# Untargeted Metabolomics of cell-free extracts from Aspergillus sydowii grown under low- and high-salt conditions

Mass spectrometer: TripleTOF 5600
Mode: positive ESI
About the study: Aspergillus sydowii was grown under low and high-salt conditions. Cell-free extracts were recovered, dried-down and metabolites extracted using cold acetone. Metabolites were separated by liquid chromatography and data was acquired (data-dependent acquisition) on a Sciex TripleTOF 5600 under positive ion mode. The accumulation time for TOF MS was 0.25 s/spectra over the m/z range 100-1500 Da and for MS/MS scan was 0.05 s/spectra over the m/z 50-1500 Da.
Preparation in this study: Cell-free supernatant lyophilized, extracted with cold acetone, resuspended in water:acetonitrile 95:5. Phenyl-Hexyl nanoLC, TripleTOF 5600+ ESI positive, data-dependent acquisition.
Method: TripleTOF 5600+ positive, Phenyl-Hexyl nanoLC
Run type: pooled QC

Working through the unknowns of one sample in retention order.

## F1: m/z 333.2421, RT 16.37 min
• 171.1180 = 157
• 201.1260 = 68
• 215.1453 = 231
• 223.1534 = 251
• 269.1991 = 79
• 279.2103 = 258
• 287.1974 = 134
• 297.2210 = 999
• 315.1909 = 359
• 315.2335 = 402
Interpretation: Ion C21H33O3+, likely [M+H]+ of C21H32O3; structure open. Confidence 0.79.
Chance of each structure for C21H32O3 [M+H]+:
  17alpha-hydroxypregnenolone, CC(=O)C1(O)CCC2C3CC=C4CC(O)CCC4(C)C3CCC21C: 10%
  CC(=O)C1CCC2C3CC4OC45CC(O)CCC5(C)C3CCC12C: 8%
  CC(=O)C1CCC2C3CC(O)C45CC4CCC5(C)C3C(O)CC12C: 5%
  something else: 77%
Fragment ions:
  315.2335 = C21H31O2+ (loss of H2O)
  297.2210 = C21H29O+ (loss of 2 H2O)
  279.2103 = C21H27+ (loss of 3 H2O)
  215.1453 = C15H19O+
  201.1260 = C14H17O+
  171.1180 = C13H15+

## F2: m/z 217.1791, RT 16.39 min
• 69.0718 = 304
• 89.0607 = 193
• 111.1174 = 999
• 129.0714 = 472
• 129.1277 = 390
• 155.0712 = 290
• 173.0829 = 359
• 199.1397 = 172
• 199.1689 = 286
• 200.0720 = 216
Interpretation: Ion C12H25O3+, likely [M+H]+ of C12H24O3; structure open.

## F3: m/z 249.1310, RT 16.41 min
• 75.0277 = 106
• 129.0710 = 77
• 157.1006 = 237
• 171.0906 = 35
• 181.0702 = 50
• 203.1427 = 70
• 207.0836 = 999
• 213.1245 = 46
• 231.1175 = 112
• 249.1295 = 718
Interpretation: Ion formula probably C15H21OS+. Confidence 0.83.
Fragment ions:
  249.1295 = C15H21OS+ (precursor)
  207.0836 = C12H15OS+ (loss of C3H6)
  203.1427 = C14H19O+ (loss of CH2S)
  181.0702 = C10H13OS+ (loss of C5H8)
  157.1006 = C12H13+ (loss of C3H8OS)
  129.0710 = C10H9+
  75.0277 = C3H7S+

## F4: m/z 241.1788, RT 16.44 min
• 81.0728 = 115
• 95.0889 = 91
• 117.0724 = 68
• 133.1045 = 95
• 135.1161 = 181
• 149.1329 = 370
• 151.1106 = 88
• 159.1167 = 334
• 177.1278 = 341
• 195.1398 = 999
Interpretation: Ranked ion formulas (unconfirmed): C14H25O3+ (61% of fragment height). Assuming C14H25O3+: peaks explained: 195.1398 C12H19O2+, 177.1278 C12H17O+, 159.1167 C12H15+, 151.1106 C10H15O+, 149.1329 C11H17+, 135.1161 C10H15+.

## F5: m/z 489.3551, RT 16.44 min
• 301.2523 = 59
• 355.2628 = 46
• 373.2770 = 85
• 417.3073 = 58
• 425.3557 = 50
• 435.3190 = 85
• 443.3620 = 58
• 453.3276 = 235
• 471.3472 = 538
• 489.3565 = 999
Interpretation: Ion formula probably C30H49O5+. Confidence 0.87.
Fragment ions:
  489.3565 = C30H49O5+ (precursor)
  471.3472 = C30H47O4+ (loss of H2O)
  373.2770 = C24H37O3+
  355.2628 = C24H35O2+
  301.2523 = C21H33O+

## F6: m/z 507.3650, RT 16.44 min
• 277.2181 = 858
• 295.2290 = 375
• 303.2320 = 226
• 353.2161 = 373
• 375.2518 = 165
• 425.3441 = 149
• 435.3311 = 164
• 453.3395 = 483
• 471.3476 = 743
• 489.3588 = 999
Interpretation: Ion formula probably C30H51O6+. Confidence 0.77.
Fragment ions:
  489.3588 = C30H49O5+ (loss of H2O)
  471.3476 = C30H47O4+ (loss of 2 H2O)
  453.3395 = C30H45O3+ (loss of 3 H2O)
  435.3311 = C30H43O2+ (loss of H8O4)
  425.3441 = C29H45O2+ (loss of CH6O4)
  375.2518 = C23H35O4+
  303.2320 = C20H31O2+
  295.2290 = C18H31O3+
  277.2181 = C18H29O2+

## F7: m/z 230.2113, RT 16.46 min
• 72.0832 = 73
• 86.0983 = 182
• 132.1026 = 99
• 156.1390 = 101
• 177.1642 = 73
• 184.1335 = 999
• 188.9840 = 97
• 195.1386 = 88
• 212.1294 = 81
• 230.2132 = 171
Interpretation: Ion C13H28NO2+, likely [M+H]+ of C13H27NO2; structure open. Some main peaks are unassigned, so the spectrum may be mixed.

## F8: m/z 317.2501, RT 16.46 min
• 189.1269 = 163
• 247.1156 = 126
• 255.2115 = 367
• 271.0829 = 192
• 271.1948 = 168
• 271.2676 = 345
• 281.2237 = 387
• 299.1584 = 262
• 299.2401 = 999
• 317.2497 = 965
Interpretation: Ion formula C21H33O2+; adduct and structure open. A better scan would help confirm this.

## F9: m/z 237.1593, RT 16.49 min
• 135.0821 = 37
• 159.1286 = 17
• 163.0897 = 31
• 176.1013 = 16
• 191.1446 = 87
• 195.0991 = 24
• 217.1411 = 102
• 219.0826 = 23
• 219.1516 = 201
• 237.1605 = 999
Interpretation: Ion formula probably C13H21N2O2+.

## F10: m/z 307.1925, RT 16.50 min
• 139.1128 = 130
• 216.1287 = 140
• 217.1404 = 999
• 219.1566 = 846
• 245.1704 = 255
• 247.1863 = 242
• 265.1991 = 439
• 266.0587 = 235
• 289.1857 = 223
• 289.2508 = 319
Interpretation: Losses from the precursor: C3H9NO2 to 216.1287.

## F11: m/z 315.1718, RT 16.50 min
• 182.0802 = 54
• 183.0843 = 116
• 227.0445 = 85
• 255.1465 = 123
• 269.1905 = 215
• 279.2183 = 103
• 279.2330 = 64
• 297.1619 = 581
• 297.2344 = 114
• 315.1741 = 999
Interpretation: Ion formula probably C23H23O+. The call may need more than this one scan.

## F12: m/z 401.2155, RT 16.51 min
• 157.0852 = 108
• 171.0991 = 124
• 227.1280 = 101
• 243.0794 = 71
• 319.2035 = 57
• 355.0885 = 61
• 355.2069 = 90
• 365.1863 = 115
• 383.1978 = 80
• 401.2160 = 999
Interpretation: No confident match or formula.

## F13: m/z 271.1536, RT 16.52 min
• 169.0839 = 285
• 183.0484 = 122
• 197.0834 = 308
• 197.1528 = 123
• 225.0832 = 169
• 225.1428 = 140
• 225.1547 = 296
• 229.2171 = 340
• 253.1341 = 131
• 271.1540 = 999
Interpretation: Ion formula C14H23O5+; adduct and structure open. A better scan would help confirm this.

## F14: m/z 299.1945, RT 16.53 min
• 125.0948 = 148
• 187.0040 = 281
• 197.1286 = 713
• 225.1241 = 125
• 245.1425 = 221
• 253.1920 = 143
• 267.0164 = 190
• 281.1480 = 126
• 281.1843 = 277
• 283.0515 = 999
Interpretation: Ion formula C15H27N2O4+; adduct and structure open. A better scan would help confirm this.

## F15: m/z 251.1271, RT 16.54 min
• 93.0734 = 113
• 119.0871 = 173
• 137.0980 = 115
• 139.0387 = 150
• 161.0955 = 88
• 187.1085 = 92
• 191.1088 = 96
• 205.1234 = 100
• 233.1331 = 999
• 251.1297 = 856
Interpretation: Ion C14H19O4+, likely [M+H]+ of C14H18O4; structure open.

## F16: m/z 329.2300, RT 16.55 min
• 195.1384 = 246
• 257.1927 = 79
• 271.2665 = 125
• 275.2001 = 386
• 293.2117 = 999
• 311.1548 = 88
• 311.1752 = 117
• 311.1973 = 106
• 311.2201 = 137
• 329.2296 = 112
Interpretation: Ion formula probably C18H33O5+. Confidence 0.84.
Chance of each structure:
  Phloionic acid, O=C(O)CCCCCCCC(O)C(O)CCCCCCCC(=O)O as [M+H-H2O]+: 14%
  O=C(O)CCCCCCCC1OC1CCCCCCCC(=O)O as [M+H]+: 3%
  something else: 83%
Fragment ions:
  329.2296 = C18H33O5+ (precursor)
  311.2201 = C18H31O4+ (loss of H2O)
  293.2117 = C18H29O3+ (loss of 2 H2O)
  275.2001 = C18H27O2+ (loss of 3 H2O)
  257.1927 = C18H25O+ (loss of H8O4)
  195.1384 = C12H19O2+

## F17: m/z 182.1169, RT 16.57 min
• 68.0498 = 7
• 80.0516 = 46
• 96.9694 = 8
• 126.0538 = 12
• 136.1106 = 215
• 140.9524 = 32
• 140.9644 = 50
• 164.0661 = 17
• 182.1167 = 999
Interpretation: Ion formula C10H16NO2+; adduct and structure open.

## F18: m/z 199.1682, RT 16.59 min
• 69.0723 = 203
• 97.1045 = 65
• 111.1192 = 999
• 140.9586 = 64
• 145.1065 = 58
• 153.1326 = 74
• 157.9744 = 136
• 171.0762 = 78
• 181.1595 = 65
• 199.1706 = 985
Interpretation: Ion formula C12H23O2+; adduct and structure open. A better scan would help confirm this.

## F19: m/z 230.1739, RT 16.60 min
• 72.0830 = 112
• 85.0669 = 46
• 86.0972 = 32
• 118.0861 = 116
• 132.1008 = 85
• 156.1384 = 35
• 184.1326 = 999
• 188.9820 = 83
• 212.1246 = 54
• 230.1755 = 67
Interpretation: Ion C12H24NO3+, likely [M+H]+ of C12H23NO3; structure open. Likely class: Carboxylic acids and derivatives. Confidence 0.76.
Fragment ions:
  230.1755 = C12H24NO3+ (precursor)
  184.1326 = C10H18NO2+ (loss of C2H6O)
  132.1008 = C6H14NO2+ (loss of C6H10O)
  118.0861 = C5H12NO2+

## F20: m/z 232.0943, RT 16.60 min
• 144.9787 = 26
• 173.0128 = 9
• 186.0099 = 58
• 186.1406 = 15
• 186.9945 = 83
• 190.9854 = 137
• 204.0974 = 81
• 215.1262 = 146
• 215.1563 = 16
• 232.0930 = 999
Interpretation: Ion formula probably C11H15NNaO3+. This ion alone may not settle the call.

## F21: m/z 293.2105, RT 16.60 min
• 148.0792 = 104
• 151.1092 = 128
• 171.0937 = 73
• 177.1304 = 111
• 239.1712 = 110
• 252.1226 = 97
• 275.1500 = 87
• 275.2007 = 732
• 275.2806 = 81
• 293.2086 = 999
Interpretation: Ion C18H29O3+, likely [M+H]+ of C18H28O3; structure open. Confidence 0.82.
Fragment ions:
  293.2086 = C18H29O3+ (precursor)
  275.2007 = C18H27O2+ (loss of H2O)

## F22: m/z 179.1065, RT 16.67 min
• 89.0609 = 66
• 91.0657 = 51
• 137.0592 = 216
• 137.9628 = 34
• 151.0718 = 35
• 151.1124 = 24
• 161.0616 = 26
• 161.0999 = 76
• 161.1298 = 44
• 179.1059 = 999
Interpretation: Ion C11H15O2+, likely [M+H]+ of C11H14O2; structure open. Confidence 0.88.
Fragment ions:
  179.1059 = C11H15O2+ (precursor)
  151.1124 = C10H15O+ (loss of CO)
  137.0592 = C8H9O2+ (loss of C3H6)

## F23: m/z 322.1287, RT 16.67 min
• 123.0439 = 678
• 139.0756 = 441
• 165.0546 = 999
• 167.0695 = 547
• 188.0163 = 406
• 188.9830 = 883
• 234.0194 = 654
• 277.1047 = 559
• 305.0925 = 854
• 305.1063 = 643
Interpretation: Ion formula probably C16H20NO6+.

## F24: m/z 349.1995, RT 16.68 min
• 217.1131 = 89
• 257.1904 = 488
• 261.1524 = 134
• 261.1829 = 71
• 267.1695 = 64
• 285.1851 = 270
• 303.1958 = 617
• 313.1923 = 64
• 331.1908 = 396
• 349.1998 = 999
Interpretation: Ion C20H29O5+, likely [M+H]+ of C20H28O5; structure open. Confidence 0.89.
Chance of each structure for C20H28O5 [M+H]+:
  Gibberellin A53, C=C1CC23CC1(O)CCC2C1(C)CCCC(C)(C(=O)O)C1C3C(=O)O: 14%
  C=C1C(=O)OC23CCC4C(C)(C(=O)O)CCCC4(C)C2CCC1(O)C3: 9%
  something else: 77%
Fragment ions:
  349.1998 = C20H29O5+ (precursor)
  331.1908 = C20H27O4+ (loss of H2O)
  303.1958 = C19H27O3+ (loss of CH2O2)
  285.1851 = C19H25O2+ (loss of CH2O2 + H2O)
  261.1829 = C17H25O2+ (loss of C3H4O3)
  257.1904 = C18H25O+ (loss of C2H4O4)

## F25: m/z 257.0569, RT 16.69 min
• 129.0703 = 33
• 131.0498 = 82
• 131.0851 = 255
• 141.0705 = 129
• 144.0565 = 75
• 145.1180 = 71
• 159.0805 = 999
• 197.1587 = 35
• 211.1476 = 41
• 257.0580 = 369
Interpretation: Losses from the precursor: H3PO4 to 159.0805. Ranked ion formulas (unconfirmed): C11H14O5P+ (61% of fragment height); C12H14ClO4+ (61% of fragment height). The first would be C11H13O5P as [M+H]+. Assuming C11H14O5P+: fragment formulas: 159.0805 C11H11O+, 141.0705 C11H9+, 131.0851 C10H11+, 131.0498 C9H7O+.

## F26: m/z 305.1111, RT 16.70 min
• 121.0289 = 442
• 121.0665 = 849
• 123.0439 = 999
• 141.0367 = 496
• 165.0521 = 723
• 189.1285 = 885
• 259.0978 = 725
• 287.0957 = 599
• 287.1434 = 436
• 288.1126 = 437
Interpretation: Ranked ion formulas (unconfirmed): C15H17N2O5+ (61% of fragment height).

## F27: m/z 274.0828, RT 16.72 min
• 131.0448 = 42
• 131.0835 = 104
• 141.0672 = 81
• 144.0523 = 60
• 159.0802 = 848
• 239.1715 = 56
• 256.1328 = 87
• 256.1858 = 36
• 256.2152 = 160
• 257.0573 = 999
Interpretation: Losses from the precursor: NH3 to 257.0573. Ranked ion formulas (unconfirmed): C13H12N3O4+ (52% of fragment height). The first would be C13H11N3O4 as [M+H]+. Assuming C13H12N3O4+: assigned ions: 257.0573 C13H9N2O4+, 159.0802 C11H11O+, 131.0448 C4H7N2O3+.

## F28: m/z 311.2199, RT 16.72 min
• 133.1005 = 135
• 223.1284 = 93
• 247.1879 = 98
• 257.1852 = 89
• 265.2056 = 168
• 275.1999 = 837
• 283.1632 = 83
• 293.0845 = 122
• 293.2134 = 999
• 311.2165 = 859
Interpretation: Losses from the precursor: 2 H2O to 275.1999. Ranked ion formulas (unconfirmed): C18H31O4+ (43% of fragment height). Assuming C18H31O4+: fragments: 293.2134 C18H29O3+, 275.1999 C18H27O2+, 133.1005 C10H13+. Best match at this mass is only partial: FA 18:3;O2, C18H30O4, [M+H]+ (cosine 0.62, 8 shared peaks).

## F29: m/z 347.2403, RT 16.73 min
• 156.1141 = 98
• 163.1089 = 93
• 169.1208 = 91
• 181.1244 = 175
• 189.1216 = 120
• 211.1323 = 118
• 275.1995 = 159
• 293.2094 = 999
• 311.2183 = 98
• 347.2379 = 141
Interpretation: Ion formula probably C18H35O6+. This ion alone may not settle the call. Confidence 0.54.
Fragment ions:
  293.2094 = C18H29O3+ (loss of 3 H2O)
  275.1995 = C18H27O2+ (loss of H8O4)
  181.1244 = C11H17O2+

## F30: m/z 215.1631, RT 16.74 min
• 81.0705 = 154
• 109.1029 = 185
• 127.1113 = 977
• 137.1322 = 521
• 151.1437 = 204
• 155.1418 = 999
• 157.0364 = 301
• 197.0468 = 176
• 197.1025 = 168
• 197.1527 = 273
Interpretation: Ion formula C12H23O3+; adduct and structure open. A better scan would help confirm this.
